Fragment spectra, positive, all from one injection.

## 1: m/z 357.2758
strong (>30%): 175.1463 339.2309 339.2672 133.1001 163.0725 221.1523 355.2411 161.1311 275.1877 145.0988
By mass alone: 133.1001 C10H13+. Retention time: 3.7 min.

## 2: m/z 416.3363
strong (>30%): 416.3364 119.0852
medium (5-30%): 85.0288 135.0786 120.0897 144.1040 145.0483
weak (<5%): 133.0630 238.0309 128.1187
By mass alone: 119.0852 C9H11+, 85.0288 C4H5O2+. Candidate ion formulas, none certain: C23H46NO5+ (score 0.35, explains 39%). Retention time: 3.8 min.

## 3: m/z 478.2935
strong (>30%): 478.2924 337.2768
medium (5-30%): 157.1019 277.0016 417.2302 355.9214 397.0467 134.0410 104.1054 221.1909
Best ion formula, uncertain: C23H45NO7P+. A better scan would help confirm this. Retention time: 4.0 min.

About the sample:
Organism: Mus musculus
Acquired on: Bruker impact HD (Q-TOF)
Preparation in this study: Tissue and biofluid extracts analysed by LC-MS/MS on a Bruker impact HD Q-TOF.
Time: embryonic day 17.5
Title: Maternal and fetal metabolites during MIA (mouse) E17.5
Tags: Microbiome, pregnancy, fetomaternal
MassIVE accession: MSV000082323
